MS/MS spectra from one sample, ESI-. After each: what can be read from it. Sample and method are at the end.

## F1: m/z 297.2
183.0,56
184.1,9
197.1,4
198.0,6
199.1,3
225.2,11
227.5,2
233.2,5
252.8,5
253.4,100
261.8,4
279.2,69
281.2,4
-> Best ion formula, uncertain: C18H33O3-. This spectrum alone may not be enough to confirm it. tR 97.5 min. Energy setting: 35.

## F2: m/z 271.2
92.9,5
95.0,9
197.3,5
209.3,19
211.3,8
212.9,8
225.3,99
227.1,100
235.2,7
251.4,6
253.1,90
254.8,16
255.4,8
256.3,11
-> Best ion formula, uncertain: C16H31O3-. This spectrum alone may not be enough to confirm it. tR 97.8 min. Energy setting: 35.

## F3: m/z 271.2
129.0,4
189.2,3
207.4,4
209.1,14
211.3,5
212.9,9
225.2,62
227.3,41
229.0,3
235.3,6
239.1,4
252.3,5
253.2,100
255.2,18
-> Best ion formula, uncertain: C16H31O3-. This spectrum alone may not be enough to confirm it. tR 98.3 min. Energy setting: 35.

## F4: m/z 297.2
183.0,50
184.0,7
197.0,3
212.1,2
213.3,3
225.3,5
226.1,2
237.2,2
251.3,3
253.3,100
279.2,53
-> Best ion formula, uncertain: C16H25O3S-. This spectrum alone may not be enough to confirm it. The spectrum may be mixed. tR 98.6 min. Energy setting: 35.

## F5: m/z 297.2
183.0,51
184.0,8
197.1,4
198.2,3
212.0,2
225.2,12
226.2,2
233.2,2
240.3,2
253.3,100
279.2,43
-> Best ion formula, uncertain: C16H25O3S-. This spectrum alone may not be enough to confirm it. The spectrum may be mixed. tR 99.1 min. Energy setting: 35.

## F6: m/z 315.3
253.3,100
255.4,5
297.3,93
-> Best ion formula, uncertain: C18H35O4-. This spectrum alone may not be enough to confirm it. tR 99.2 min. Energy setting: 35.

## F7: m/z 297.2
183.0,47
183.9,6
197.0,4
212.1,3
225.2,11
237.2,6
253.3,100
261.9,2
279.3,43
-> Best ion formula, uncertain: C18H33O3-. This spectrum alone may not be enough to confirm it. tR 99.5 min. Energy setting: 35.

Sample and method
Mass spectrometer: LTQ-FT (Thermo Fisher Scientific)
Sample metadata: a blank or control run
Project: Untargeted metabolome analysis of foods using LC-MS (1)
